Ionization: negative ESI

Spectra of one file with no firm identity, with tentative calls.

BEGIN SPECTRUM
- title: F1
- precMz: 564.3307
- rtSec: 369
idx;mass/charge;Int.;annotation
1;489.2183;19;
2;490.2218;6;
3;493.2133;8;
4;504.3094;62;C25H47NO7P- loss of C2H4O2
5;505.3136;22;
6;564.3307;999;precursor
END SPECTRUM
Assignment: Tentative composition C27H51NO9P-. Class: Glycerophospholipids.

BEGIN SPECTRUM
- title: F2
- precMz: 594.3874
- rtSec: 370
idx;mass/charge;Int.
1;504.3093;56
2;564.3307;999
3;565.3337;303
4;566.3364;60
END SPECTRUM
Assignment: The ion is C30H52N5O7-. This scan alone may not settle the call. Some main peaks are unassigned, so the spectrum may be mixed.

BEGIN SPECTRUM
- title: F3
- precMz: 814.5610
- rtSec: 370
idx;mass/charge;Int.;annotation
1;295.2279;999;C18H31O3-
2;296.2312;203;
3;323.2228;113;C19H31O4-
4;814.5611;45;precursor
END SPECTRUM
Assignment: The ion is C44H81NO10P-. Class: Glycerophospholipids. This scan alone may not settle the call.

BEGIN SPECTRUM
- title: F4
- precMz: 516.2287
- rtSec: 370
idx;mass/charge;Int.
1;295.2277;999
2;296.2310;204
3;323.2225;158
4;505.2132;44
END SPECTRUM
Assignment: The ion is C33H30N3O3-. This scan alone may not settle the call. Some main peaks are unassigned, so the spectrum may be mixed.

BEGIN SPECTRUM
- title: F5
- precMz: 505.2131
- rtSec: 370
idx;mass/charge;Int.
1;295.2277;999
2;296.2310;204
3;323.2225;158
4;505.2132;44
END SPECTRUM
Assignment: The ion is C32H29N2O4-. This scan alone may not settle the call. Some main peaks are unassigned, so the spectrum may be mixed.

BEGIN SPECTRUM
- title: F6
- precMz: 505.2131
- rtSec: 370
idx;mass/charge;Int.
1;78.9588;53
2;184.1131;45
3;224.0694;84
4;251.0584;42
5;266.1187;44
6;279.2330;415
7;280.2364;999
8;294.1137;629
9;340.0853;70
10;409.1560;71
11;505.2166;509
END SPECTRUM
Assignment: The ion is C32H29N2O4-. This scan alone may not settle the call.

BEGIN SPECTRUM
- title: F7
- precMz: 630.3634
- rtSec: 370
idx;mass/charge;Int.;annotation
1;341.2192;266;C16H29N4O4-
2;469.3396;176;C24H45N4O5-
3;594.3874;764;C30H52N5O7- loss of HCl
4;630.3654;999;precursor
END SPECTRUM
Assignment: C30H53ClN5O7-; most likely C30H53N5O7 as [M+Cl]-. No structure assigned. Class: Peptidomimetics.
Structure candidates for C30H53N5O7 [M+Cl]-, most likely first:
emericellamide C, CCCCCCCC1OC(=O)C(C)NC(=O)C(C)NC(=O)C(CC(C)C)NC(=O)C(C(C)C)NC(=O)CNC(=O)C1C 10%
CCCCCCCC1OC(=O)C(CC(C)C)NC(=O)C(C(C)C)NC(=O)C(C)NC(=O)C(C)NC(=O)CNC(=O)C1C 9%
emericellamide D, CCCCCCC(C)C1CC(=O)NCC(=O)NC(C(C)C)C(=O)NC(CC(C)C)C(=O)NC(C)C(=O)NC(C)C(=O)O1 7%
CCCCC(C)C1CC(=O)NCC(=O)NC(C(C)C)C(=O)NC(CC(C)C)C(=O)NC(C)C(=O)NC(C(C)C)C(=O)O1 4%
none of these 70%

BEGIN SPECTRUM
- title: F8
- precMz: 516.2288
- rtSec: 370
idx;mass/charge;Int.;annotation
1;364.1096;67;C23H14N3O2-
2;419.1641;106;C27H21N3O2-•
3;488.2345;499;C32H30N3O2- loss of CO
4;516.2300;999;precursor
END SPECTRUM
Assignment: C33H30N3O3-; most likely C33H31N3O3 as [M-H]-. No structure assigned.

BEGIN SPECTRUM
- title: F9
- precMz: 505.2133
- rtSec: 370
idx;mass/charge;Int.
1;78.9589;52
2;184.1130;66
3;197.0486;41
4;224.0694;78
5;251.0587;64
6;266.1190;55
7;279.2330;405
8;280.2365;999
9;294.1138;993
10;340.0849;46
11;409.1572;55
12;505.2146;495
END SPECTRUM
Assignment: The ion is C32H29N2O4-. This scan alone may not settle the call.

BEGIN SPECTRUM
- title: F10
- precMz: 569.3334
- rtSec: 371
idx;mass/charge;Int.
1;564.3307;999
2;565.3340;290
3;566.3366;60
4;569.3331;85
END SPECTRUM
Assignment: The ion is C30H49O10-. This scan alone may not settle the call. Some main peaks are unassigned, so the spectrum may be mixed.

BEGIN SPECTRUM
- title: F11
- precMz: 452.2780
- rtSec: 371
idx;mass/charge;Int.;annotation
1;78.9589;39;O3P-
2;196.0382;78;C5H11NO5P-
3;255.2332;908;C16H31O2-
4;327.2039;93;
5;452.2786;999;precursor
END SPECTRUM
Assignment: Likely the lipid LPE 16:0 (C21H44NO7P, [M-H]-).

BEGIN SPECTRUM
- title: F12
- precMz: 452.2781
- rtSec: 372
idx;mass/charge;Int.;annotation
1;196.0375;94;C5H11NO5P-
2;255.2328;999;C16H31O2-
3;327.2036;113;
4;452.2791;963;precursor
END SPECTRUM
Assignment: Tentatively the lipid LPE 16:0 (C21H44NO7P, [M-H]-).

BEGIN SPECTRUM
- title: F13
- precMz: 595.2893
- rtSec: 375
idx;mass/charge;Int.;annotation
1;78.9590;81;O3P-
2;152.9959;177;C3H6O5P-
3;241.0120;116;C6H10O8P-
4;279.2329;273;C18H31O2-
5;595.2900;999;precursor
END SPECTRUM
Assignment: Likely the lipid LPI 18:2 (C27H49O12P, [M-H]-).

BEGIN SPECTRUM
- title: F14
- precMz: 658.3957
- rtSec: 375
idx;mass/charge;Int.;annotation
1;88.0403;91;C3H6NO2-
2;159.0773;33;C6H11N2O3-
3;172.1094;52;C7H14N3O2-
4;193.1351;68;C11H17N2O-
5;228.1719;71;C11H22N3O2-
6;285.1924;55;
7;309.1932;61;C15H25N4O3-
8;327.2036;220;C15H27N4O4-
9;341.2195;69;C16H29N4O4-
10;348.2658;77;C20H34N3O2-
11;410.2410;63;C19H32N5O5-
12;497.3708;115;C26H49N4O5-
13;622.4188;823;C32H56N5O7- loss of HCl
14;658.3961;999;precursor
END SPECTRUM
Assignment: C32H57ClN5O7-; most likely C32H57N5O7 as [M+Cl]-. No structure assigned. Class: Peptidomimetics.
Structure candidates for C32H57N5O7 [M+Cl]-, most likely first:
emericellamide F, CCCCCCCCC(C)C1CC(=O)NCC(=O)NC(C(C)C)C(=O)NC(CC(C)C)C(=O)NC(C)C(=O)NC(C)C(=O)O1 9%
emericellamide E, CCCCCCCCCC1OC(=O)C(C)NC(=O)C(C)NC(=O)C(CC(C)C)NC(=O)C(C(C)C)NC(=O)CNC(=O)C1C 8%
none of these 83%

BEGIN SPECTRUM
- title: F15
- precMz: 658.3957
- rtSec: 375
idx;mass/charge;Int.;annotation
1;61.9881;66;
2;129.0671;60;C5H9N2O2-
3;193.1347;76;C11H17N2O-
4;228.1718;70;C11H22N3O2-
5;323.2087;88;C16H27N4O3-
6;327.2039;83;C15H27N4O4-
7;341.2193;370;C16H29N4O4-
8;355.2352;221;C17H31N4O4-
9;396.2253;56;C18H30N5O5-
10;410.2408;54;C19H32N5O5-
11;497.3713;128;C26H49N4O5-
12;620.4033;182;
13;622.4179;582;C32H56N5O7- loss of HCl
14;658.3923;999;precursor
END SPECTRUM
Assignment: Tentative composition C32H57ClN5O7-.
